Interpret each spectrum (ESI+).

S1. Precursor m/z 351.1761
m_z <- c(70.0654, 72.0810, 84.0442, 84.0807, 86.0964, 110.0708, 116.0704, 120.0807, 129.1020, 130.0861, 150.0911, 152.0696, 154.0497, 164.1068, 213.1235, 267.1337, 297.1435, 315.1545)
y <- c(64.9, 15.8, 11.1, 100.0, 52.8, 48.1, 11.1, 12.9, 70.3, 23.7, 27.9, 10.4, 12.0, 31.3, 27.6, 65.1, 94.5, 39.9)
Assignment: Likely formula C14H26N2O8 ([M+H]+, ion C14H27N2O8+). A better scan would help confirm this. Confidence 0.82. Eluted at 0.4 min.
Peak assignments: m/z 315.1545 C14H23N2O6+ (loss of 2 H2O); m/z 297.1435 C14H21N2O5+ (loss of 3 H2O); m/z 267.1337 C13H19N2O4+ (loss of CH8O4); m/z 213.1235 C10H17N2O3+; m/z 164.1068 C10H14NO+; m/z 154.0497 C7H8NO3+; m/z 152.0696 C8H10NO2+; m/z 150.0911 C9H12NO+; m/z 130.0861 C6H12NO2+; m/z 129.1020 C6H13N2O+; m/z 120.0807 C8H10N+; m/z 116.0704 C5H10NO2+; m/z 86.0964 C5H12N+; m/z 84.0807 C5H10N+; m/z 84.0442 C4H6NO+; m/z 72.0810 C4H10N+; m/z 70.0654 C4H8N+

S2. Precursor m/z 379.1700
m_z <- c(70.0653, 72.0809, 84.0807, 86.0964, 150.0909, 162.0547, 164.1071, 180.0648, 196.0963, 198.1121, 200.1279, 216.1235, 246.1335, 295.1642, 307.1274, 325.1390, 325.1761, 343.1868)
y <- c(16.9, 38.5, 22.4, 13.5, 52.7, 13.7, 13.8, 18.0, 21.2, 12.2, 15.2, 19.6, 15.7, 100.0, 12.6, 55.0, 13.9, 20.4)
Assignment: Ion formula probably C15H27N2O9+. Confidence 0.50. Eluted at 0.4 min.
Peak assignments: m/z 325.1390 C15H21N2O6+ (loss of 3 H2O); m/z 307.1274 C15H19N2O5+ (loss of H8O4); m/z 246.1335 C11H20NO5+; m/z 216.1235 C10H18NO4+; m/z 200.1279 C10H18NO3+; m/z 198.1121 C10H16NO3+; m/z 196.0963 C10H14NO3+; m/z 180.0648 C9H10NO3+; m/z 164.1071 C10H14NO+; m/z 162.0547 C9H8NO2+; m/z 150.0909 C9H12NO+; m/z 86.0964 C5H12N+; m/z 84.0807 C5H10N+; m/z 72.0809 C4H10N+; m/z 70.0653 C4H8N+

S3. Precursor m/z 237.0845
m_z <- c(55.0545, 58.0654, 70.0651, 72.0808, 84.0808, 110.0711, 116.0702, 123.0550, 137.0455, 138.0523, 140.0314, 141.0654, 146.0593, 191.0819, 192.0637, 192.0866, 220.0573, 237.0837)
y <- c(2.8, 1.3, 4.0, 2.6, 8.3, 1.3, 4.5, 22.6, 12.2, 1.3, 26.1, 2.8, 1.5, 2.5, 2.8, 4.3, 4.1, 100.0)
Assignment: Ion formula probably C9H14N2NaO4+. Confidence 0.74. Eluted at 0.4 min.
Peak assignments: m/z 237.0837 C9H14N2NaO4+ precursor; m/z 220.0573 C9H11NNaO4+ (loss of NH3); m/z 192.0637 C8H11NNaO3+ (loss of CH3NO); m/z 146.0593 C9H8NO+ (loss of H6NNaO3); m/z 141.0654 C6H9N2O2+ (loss of C3H5NaO2); m/z 140.0314 C4H7NNaO3+ (loss of C5H7NO); m/z 138.0523 C5H9NNaO2+ (loss of C4H5NO2); m/z 123.0550 C6H7N2O+; m/z 116.0702 C5H10NO2+; m/z 84.0808 C5H10N+; m/z 72.0808 C4H10N+; m/z 70.0651 C4H8N+; m/z 58.0654 C3H8N+; m/z 55.0545 C4H7+

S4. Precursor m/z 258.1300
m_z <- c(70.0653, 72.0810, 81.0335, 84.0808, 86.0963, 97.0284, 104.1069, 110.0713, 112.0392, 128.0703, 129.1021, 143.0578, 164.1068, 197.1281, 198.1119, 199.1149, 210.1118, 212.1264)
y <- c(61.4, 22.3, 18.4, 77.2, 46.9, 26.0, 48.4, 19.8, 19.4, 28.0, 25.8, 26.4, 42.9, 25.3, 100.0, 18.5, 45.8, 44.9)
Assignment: Ion formula probably C12H20NO5+. Confidence 0.67. Eluted at 0.5 min.
Peak assignments: m/z 210.1118 C11H16NO3+ (loss of CH4O2); m/z 198.1119 C10H16NO3+ (loss of C2H4O2); m/z 164.1068 C10H14NO+ (loss of C2H6O4); m/z 128.0703 C6H10NO2+; m/z 112.0392 C5H6NO2+; m/z 104.1069 C5H14NO+; m/z 97.0284 C5H5O2+; m/z 86.0963 C5H12N+; m/z 84.0808 C5H10N+; m/z 81.0335 C5H5O+; m/z 72.0810 C4H10N+; m/z 70.0653 C4H8N+

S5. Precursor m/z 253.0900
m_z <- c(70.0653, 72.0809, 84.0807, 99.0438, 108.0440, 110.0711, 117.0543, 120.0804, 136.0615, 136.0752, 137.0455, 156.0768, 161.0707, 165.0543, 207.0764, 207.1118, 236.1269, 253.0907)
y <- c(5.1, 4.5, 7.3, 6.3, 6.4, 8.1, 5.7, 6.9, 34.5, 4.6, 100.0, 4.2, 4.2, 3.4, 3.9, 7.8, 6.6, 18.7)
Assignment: Likely formula C10H12N4O4 ([M+H]+, ion C10H13N4O4+). Confidence 0.73. Eluted at 0.5 min.
Possible structures for C10H12N4O4 [M+H]+ (probability): Deoxyinosine, O=c1[nH]cnc2c1ncn2C1CC(O)C(CO)O1, p=0.19; O=c1[nH]cnc2c1ncn2C1OC(CO)CC1O, p=0.03; other, p=0.78
Peak assignments: m/z 253.0907 C10H13N4O4+ precursor; m/z 161.0707 C9H9N2O+ (loss of CH4N2O3); m/z 156.0768 C6H10N3O2+ (loss of C4H3NO2); m/z 137.0455 C5H5N4O+; m/z 136.0752 C8H10NO+; m/z 120.0804 C8H10N+; m/z 117.0543 C5H9O3+; m/z 110.0711 C5H8N3+; m/z 108.0440 C6H6NO+; m/z 99.0438 C5H7O2+; m/z 84.0807 C5H10N+; m/z 72.0809 C4H10N+; m/z 70.0653 C4H8N+

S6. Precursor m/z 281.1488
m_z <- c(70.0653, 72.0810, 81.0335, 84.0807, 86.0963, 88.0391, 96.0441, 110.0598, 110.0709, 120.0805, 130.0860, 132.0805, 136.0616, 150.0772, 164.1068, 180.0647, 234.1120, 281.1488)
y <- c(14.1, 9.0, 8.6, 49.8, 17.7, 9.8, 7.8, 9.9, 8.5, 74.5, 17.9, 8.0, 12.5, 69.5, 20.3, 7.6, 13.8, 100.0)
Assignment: Composition C14H21N2O4+; not identified further. Likely class: Carboxylic acids and derivatives. A better scan would help confirm this. Confidence 0.96. Eluted at 0.5 min.
Possible structures (probability): C[N+](C)(C)CC(=O)NC(Cc1ccc(O)cc1)C(=O)O as [M]+, p=0.30; Val-Tyr, CC(C)C(N)C(=O)NC(Cc1ccc(O)cc1)C(=O)O as [M+H]+, p=0.08; other, p=0.62
Peak assignments: m/z 281.1488 C14H21N2O4+ precursor; m/z 234.1120 C13H16NO3+ (loss of CH5NO); m/z 180.0647 C9H10NO3+; m/z 164.1068 C10H14NO+; m/z 132.0805 C9H10N+; m/z 130.0860 C6H12NO2+; m/z 120.0805 C8H10N+; m/z 110.0598 C6H8NO+; m/z 96.0441 C5H6NO+; m/z 88.0391 C3H6NO2+; m/z 86.0963 C5H12N+; m/z 84.0807 C5H10N+; m/z 81.0335 C5H5O+; m/z 72.0810 C4H10N+; m/z 70.0653 C4H8N+

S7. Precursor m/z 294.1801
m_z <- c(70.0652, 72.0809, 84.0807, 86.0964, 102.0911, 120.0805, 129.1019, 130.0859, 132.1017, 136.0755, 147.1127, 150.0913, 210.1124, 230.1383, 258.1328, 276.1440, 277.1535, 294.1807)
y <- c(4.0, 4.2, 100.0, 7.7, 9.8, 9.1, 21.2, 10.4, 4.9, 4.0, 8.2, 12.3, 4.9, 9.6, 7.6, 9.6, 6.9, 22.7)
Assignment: [M+H]+ of C15H23N3O3; a weak lead is Lysylphenylalanine, NCCCCC(N)C(=O)NC(Cc1ccccc1)C(=O)O or something close to it. Likely class: Carboxylic acids and derivatives. Confidence 0.54. Eluted at 0.5 min.
Possible structures for C15H23N3O3 [M+H]+ (probability): Lysylphenylalanine, NCCCCC(N)C(=O)NC(Cc1ccccc1)C(=O)O, p=0.54; phenylalanyllysine, NCCCCC(NC(=O)C(N)Cc1ccccc1)C(=O)O, p=0.06; other, p=0.40
Peak assignments: m/z 294.1807 C15H24N3O3+ precursor; m/z 277.1535 C15H21N2O3+ (loss of NH3); m/z 210.1124 C11H16NO3+ (loss of C4H8N2); m/z 150.0913 C9H12NO+; m/z 147.1127 C6H15N2O2+; m/z 132.1017 C6H14NO2+; m/z 130.0859 C6H12NO2+; m/z 129.1019 C6H13N2O+; m/z 120.0805 C8H10N+; m/z 102.0911 C5H12NO+; m/z 86.0964 C5H12N+; m/z 84.0807 C5H10N+; m/z 72.0809 C4H10N+; m/z 70.0652 C4H8N+

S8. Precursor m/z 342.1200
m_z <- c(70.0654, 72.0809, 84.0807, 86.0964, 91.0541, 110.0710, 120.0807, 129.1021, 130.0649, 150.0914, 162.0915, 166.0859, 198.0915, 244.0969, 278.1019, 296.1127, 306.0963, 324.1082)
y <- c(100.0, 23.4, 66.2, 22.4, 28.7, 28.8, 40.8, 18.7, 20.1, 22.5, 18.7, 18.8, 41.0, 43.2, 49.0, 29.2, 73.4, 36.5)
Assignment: Low-mass fragments fit 150.0914 C9H12NO+, 130.0649 C9H8N+, 129.1021 C6H13N2O+, 120.0807 C8H10N+, 110.0710 C5H8N3+, 91.0541 C7H7+, 86.0964 C5H12N+, 84.0807 C5H10N+, 72.0809 C4H10N+, 70.0654 C4H8N+. Commonly read as 130.0649 (indole methylene), 120.0807 (phenylalanine immonium), 110.0710 (histidine immonium), though other structures fit. Eluted at 0.5 min.

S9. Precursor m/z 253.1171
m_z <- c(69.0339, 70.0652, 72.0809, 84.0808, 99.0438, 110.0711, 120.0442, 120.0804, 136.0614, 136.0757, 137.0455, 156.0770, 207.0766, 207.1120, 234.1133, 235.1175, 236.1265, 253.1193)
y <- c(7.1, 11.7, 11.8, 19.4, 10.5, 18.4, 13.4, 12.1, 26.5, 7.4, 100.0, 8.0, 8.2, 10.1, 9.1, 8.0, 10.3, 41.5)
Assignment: Ion formula probably C12H17N2O4+. A better scan would help confirm this. Eluted at 0.5 min.

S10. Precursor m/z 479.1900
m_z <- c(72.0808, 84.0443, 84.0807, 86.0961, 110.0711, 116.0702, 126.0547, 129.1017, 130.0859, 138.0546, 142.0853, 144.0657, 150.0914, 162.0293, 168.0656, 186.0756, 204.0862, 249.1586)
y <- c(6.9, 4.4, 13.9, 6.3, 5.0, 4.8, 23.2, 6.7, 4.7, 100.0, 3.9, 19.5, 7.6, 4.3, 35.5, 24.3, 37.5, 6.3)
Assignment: Low-mass fragments fit 168.0656 C8H10NO3+, 150.0914 C9H12NO+, 144.0657 C6H10NO3+, 138.0546 C7H8NO2+, 129.1017 C6H13N2O+, 126.0547 C6H8NO2+, 110.0711 C5H8N3+, 86.0961 C5H12N+, 84.0807 C5H10N+, 72.0808 C4H10N+. Eluted at 0.5 min.

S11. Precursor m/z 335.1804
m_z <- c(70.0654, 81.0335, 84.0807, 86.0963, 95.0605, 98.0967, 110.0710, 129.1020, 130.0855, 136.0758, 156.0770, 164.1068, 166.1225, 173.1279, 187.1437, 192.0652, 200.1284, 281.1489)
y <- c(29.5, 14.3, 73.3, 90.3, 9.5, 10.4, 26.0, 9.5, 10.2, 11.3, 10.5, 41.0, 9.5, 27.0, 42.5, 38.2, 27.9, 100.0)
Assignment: Ion formula probably C14H27N2O7+. This ion alone may not settle the call. Confidence 0.72. Eluted at 0.5 min.
Peak assignments: m/z 281.1489 C14H21N2O4+ (loss of 3 H2O); m/z 200.1284 C10H18NO3+; m/z 187.1437 C9H19N2O2+; m/z 173.1279 C8H17N2O2+; m/z 166.1225 C10H16NO+; m/z 164.1068 C10H14NO+; m/z 136.0758 C8H10NO+; m/z 130.0855 C6H12NO2+; m/z 129.1020 C6H13N2O+; m/z 98.0967 C6H12N+; m/z 95.0605 C5H7N2+; m/z 86.0963 C5H12N+; m/z 84.0807 C5H10N+; m/z 81.0335 C5H5O+; m/z 70.0654 C4H8N+

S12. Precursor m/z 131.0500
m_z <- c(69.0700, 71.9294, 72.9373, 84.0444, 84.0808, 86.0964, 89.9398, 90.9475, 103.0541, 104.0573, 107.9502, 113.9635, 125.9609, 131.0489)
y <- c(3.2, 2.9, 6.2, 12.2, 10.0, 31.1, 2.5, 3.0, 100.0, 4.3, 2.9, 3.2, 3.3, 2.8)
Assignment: Low-mass fragments fit 103.0541 C8H7+, 84.0808 C5H10N+. Eluted at 0.5 min.

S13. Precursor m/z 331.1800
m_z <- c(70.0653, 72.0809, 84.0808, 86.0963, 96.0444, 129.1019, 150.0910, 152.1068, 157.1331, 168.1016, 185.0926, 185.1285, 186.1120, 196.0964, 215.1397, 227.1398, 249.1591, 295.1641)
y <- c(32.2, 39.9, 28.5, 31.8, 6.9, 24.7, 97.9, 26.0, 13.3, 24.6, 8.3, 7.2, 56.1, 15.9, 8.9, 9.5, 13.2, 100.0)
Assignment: Low-mass fragments fit 157.1331 C8H17N2O+, 152.1068 C9H14NO+, 150.0910 C9H12NO+, 129.1019 C6H13N2O+, 96.0444 C5H6NO+, 86.0963 C5H12N+, 84.0808 C5H10N+, 72.0809 C4H10N+, 70.0653 C4H8N+. Commonly read as 86.0963 (leucine or isoleucine immonium), 84.0808 (lysine or pipecolate immonium), 70.0653 (proline immonium), though other structures fit. Eluted at 0.5 min.

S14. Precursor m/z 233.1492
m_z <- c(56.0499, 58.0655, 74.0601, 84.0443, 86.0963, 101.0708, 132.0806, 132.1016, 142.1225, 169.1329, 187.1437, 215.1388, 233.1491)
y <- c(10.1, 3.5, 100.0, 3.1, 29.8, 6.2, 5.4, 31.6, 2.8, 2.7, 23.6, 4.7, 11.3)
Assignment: Likely formula C10H20N2O4 ([M+H]+, ion C10H21N2O4+). Likely class: Carboxylic acids and derivatives. Confidence 0.99. Eluted at 0.5 min.
Possible structures for C10H20N2O4 [M+H]+ (probability): Threonylleucine, CC(C)CC(NC(=O)C(N)C(C)O)C(=O)O, p=0.30; Thr-Ile, CCC(C)C(NC(=O)C(N)C(C)O)C(=O)O, p=0.10; other, p=0.60
Peak assignments: m/z 233.1491 C10H21N2O4+ precursor; m/z 215.1388 C10H19N2O3+ (loss of H2O); m/z 187.1437 C9H19N2O2+ (loss of CH2O2); m/z 132.1016 C6H14NO2+; m/z 132.0806 C9H10N+; m/z 101.0708 C4H9N2O+; m/z 86.0963 C5H12N+; m/z 74.0601 C3H8NO+; m/z 56.0499 C3H6N+

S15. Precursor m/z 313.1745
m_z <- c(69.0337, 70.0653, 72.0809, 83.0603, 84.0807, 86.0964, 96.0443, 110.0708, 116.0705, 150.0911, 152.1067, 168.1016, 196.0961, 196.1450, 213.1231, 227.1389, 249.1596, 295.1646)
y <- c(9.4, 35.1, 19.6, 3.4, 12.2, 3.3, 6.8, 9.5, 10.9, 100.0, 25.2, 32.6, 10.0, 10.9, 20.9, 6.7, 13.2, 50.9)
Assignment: [M+H]+ of C15H24N2O5; a weak lead is CC(C)(C)OC(=O)N1CCCC1C(=O)N1CCCC1C(=O)O or something close to it. A better scan would help confirm this. Confidence 0.52. Eluted at 0.5 min.
Possible structures for C15H24N2O5 [M+H]+ (probability): CC(C)(C)OC(=O)N1CCCC1C(=O)N1CCCC1C(=O)O, p=0.52; other, p=0.48
Peak assignments: m/z 295.1646 C15H23N2O4+ (loss of H2O); m/z 249.1596 C14H21N2O2+ (loss of CH2O2 + H2O); m/z 227.1389 C11H19N2O3+ (loss of C4H6O2); m/z 213.1231 C10H17N2O3+; m/z 196.0961 C10H14NO3+; m/z 168.1016 C9H14NO2+; m/z 152.1067 C9H14NO+; m/z 150.0911 C9H12NO+; m/z 116.0705 C5H10NO2+; m/z 96.0443 C5H6NO+; m/z 84.0807 C5H10N+; m/z 72.0809 C4H10N+; m/z 70.0653 C4H8N+; m/z 69.0337 C4H5O+

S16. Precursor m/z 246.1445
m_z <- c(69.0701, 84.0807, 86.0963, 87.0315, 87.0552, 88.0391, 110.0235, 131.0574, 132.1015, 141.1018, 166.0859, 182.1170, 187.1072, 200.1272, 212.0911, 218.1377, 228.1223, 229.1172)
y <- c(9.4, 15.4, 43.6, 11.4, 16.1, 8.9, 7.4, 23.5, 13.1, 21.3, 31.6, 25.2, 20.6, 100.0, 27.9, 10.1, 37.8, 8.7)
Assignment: Likely formula C10H19N3O4 ([M+H]+, ion C10H20N3O4+). Eluted at 0.6 min.

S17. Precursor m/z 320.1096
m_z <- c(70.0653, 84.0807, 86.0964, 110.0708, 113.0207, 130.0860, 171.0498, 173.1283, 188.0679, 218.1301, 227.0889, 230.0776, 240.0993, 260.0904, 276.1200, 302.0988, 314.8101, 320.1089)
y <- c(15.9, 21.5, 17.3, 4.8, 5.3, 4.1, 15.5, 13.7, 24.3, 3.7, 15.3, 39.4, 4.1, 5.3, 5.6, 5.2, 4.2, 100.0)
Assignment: Likely formula C14H19NO6 ([M+Na]+, ion C14H19NNaO6+). Likely class: Carboxylic acids and derivatives. Confidence 0.88. Eluted at 0.6 min.
Possible structures for C14H19NO6 [M+Na]+ (probability): O=C(O)C(Cc1ccccc1)NC1OC(CO)C(O)C1O, p=0.07; O=C(O)C(Cc1ccccc1)NCC(=O)C(O)C(O)CO, p=0.05; COc1ccc(C=NC2C(O)OC(CO)C(O)C2O)cc1, p=0.04; other, p=0.84
Peak assignments: m/z 320.1089 C14H19NNaO6+ precursor; m/z 302.0988 C14H17NNaO5+ (loss of H2O); m/z 276.1200 C13H19NNaO4+ (loss of CO2); m/z 260.0904 C14H14NO4+ (loss of H5NaO2); m/z 240.0993 C13H15NNaO2+ (loss of CH4O4); m/z 230.0776 C11H13NNaO3+ (loss of C3H6O3); m/z 227.0889 C9H16NaO5+ (loss of C5H3NO); m/z 188.0679 C9H11NNaO2+; m/z 130.0860 C6H12NO2+; m/z 113.0207 C3H6NaO3+; m/z 86.0964 C5H12N+; m/z 84.0807 C5H10N+; m/z 70.0653 C4H8N+

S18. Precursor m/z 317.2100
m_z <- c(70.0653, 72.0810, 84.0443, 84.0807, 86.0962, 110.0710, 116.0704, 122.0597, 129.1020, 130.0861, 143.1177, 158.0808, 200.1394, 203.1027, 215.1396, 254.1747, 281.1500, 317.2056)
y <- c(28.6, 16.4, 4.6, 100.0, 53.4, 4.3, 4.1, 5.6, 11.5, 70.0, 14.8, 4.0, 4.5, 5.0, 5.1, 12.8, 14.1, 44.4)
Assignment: Low-mass fragments fit 143.1177 C7H15N2O+, 129.1020 C6H13N2O+, 86.0962 C5H12N+, 84.0807 C5H10N+, 72.0810 C4H10N+, 70.0653 C4H8N+. Commonly read as 86.0962 (leucine or isoleucine immonium), 84.0807 (lysine or pipecolate immonium), 70.0653 (proline immonium), though other structures fit. Eluted at 0.6 min.

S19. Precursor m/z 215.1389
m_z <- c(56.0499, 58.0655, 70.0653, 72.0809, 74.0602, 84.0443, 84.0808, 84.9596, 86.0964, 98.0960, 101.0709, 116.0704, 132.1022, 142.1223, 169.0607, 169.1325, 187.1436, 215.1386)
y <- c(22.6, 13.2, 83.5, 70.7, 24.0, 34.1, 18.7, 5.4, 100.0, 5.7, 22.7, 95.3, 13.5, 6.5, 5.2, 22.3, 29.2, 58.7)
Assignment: Ion formula probably C10H19N2O3+. Likely class: Carboxylic acids and derivatives. A better scan would help confirm this. Confidence 0.86. Eluted at 0.6 min.
Peak assignments: m/z 215.1386 C10H19N2O3+ precursor; m/z 187.1436 C9H19N2O2+ (loss of CO); m/z 169.1325 C9H17N2O+ (loss of CH2O2); m/z 142.1223 C8H16NO+ (loss of C2H3NO2); m/z 132.1022 C6H14NO2+ (loss of C4H5NO); m/z 116.0704 C5H10NO2+ (loss of C5H9NO); m/z 101.0709 C4H9N2O+; m/z 98.0960 C6H12N+; m/z 86.0964 C5H12N+; m/z 84.0808 C5H10N+; m/z 84.0443 C4H6NO+; m/z 74.0602 C3H8NO+; m/z 72.0809 C4H10N+; m/z 70.0653 C4H8N+; m/z 58.0655 C3H8N+; m/z 56.0499 C3H6N+

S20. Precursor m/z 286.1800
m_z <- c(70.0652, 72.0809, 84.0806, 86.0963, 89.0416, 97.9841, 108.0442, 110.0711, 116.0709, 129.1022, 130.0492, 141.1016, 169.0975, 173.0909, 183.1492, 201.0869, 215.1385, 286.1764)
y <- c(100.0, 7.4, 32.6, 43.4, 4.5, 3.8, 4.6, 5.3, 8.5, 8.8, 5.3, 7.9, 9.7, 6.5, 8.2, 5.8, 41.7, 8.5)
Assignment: Low-mass fragments fit 116.0709 C5H10NO2+, 110.0711 C5H8N3+, 86.0963 C5H12N+, 84.0806 C5H10N+, 72.0809 C4H10N+, 70.0652 C4H8N+. Commonly read as 86.0963 (leucine or isoleucine immonium), 84.0806 (lysine or pipecolate immonium), 70.0652 (proline immonium), though other structures fit. Eluted at 0.6 min.

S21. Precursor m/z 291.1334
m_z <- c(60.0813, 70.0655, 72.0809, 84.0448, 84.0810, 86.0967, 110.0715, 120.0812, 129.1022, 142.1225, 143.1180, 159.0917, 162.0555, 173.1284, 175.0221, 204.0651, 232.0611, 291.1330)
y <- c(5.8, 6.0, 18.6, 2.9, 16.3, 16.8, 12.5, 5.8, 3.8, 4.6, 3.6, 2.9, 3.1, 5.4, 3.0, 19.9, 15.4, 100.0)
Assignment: Ion formula probably C15H19N2O4+. Confidence 0.59. Eluted at 0.6 min.
Peak assignments: m/z 291.1330 C15H19N2O4+ precursor; m/z 204.0651 C11H10NO3+ (loss of C4H9NO); m/z 162.0555 C9H8NO2+; m/z 159.0917 C10H11N2+; m/z 143.1180 C7H15N2O+; m/z 129.1022 C6H13N2O+; m/z 120.0812 C8H10N+; m/z 86.0967 C5H12N+; m/z 84.0810 C5H10N+; m/z 84.0448 C4H6NO+; m/z 72.0809 C4H10N+; m/z 70.0655 C4H8N+; m/z 60.0813 C3H10N+

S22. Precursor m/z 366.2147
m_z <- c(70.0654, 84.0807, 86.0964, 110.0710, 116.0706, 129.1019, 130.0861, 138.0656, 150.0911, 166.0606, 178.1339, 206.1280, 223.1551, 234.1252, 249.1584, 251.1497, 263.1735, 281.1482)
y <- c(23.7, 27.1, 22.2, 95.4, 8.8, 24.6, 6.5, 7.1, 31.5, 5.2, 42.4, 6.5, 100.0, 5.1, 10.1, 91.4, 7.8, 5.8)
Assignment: [M+H]+ of C17H27N5O4; a weak lead is CC(C)CC(NC(=O)C(N)Cc1cnc[nH]1)C(=O)N1CCCC1C(=O)O or something close to it. Confidence 0.52. Eluted at 0.6 min.
Possible structures for C17H27N5O4 [M+H]+ (probability): CC(C)CC(NC(=O)C(N)Cc1cnc[nH]1)C(=O)N1CCCC1C(=O)O, p=0.11; CCC(C)C(NC(=O)C(N)Cc1cnc[nH]1)C(=O)N1CCCC1C(=O)O, p=0.04; CC(C)CC(N)C(=O)NC(Cc1cnc[nH]1)C(=O)N1CCCC1C(=O)O, p=0.04; other, p=0.81
Peak assignments: m/z 281.1482 C14H21N2O4+ (loss of C3H7N3); m/z 251.1497 C12H19N4O2+; m/z 249.1584 C14H21N2O2+; m/z 223.1551 C11H19N4O+; m/z 206.1280 C11H16N3O+; m/z 178.1339 C10H16N3+; m/z 166.0606 C7H8N3O2+; m/z 150.0911 C9H12NO+; m/z 138.0656 C6H8N3O+; m/z 130.0861 C6H12NO2+; m/z 129.1019 C6H13N2O+; m/z 116.0706 C5H10NO2+; m/z 110.0710 C5H8N3+; m/z 86.0964 C5H12N+; m/z 84.0807 C5H10N+; m/z 70.0654 C4H8N+

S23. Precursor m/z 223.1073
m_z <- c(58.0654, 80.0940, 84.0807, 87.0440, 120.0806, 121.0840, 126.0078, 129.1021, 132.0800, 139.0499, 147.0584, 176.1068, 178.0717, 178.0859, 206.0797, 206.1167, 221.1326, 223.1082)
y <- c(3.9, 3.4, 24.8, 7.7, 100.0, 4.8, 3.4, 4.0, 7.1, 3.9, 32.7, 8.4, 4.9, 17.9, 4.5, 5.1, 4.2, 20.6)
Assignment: Likely formula C11H14N2O3 ([M+H]+, ion C11H15N2O3+). Confidence 0.87. Eluted at 0.6 min.
Possible structures for C11H14N2O3 [M+H]+ (probability): Glycyl-phenylalanine, NCC(=O)NC(Cc1ccccc1)C(=O)O, p=0.23; other, p=0.77
Peak assignments: m/z 223.1082 C11H15N2O3+ precursor; m/z 178.0859 C10H12NO2+ (loss of CH3NO); m/z 132.0800 C9H10N+ (loss of C2H5NO3); m/z 120.0806 C8H10N+; m/z 87.0440 C4H7O2+; m/z 84.0807 C5H10N+

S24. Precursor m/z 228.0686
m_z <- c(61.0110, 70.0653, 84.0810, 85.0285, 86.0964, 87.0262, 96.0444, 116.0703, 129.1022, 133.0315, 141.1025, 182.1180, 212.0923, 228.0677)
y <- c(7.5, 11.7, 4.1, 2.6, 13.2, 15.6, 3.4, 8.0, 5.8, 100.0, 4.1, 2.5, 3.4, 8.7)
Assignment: Ion formula probably C10H14NO3S+. Confidence 0.70. Eluted at 0.6 min.
Possible structures for C10H14NO3S [M]+ (probability): CSCCC(C(=O)O)[n+]1cccc(O)c1 (in silico), p=0.17; other, p=0.83
Peak assignments: m/z 228.0677 C10H14NO3S+ precursor; m/z 133.0315 C5H9O2S+ (loss of C5H5NO); m/z 116.0703 C5H10NO2+; m/z 87.0262 C4H7S+; m/z 84.0810 C5H10N+; m/z 70.0653 C4H8N+; m/z 61.0110 C2H5S+

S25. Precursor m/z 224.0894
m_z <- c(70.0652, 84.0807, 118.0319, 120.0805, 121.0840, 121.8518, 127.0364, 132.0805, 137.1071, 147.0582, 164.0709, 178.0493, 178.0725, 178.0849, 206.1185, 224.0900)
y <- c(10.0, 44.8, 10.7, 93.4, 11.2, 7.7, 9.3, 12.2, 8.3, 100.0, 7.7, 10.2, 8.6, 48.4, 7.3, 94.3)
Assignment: Ion formula probably C9H15NNaO4+. This ion alone may not settle the call. Eluted at 0.6 min.

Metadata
Sample origin: Mus musculus
Instrument: Q Exactive
Run details: treatment: BBS (control); latitude and longitude as deposited: 42.06 N, 87.67 W; material: stool; method: C18 reverse phase, positive mode, Q Exactive; extract: methanol-water (1:1); time: necropsy; sleep: ad libitum; strain: C57BL/6N
Dataset: ONR Primary - Stool
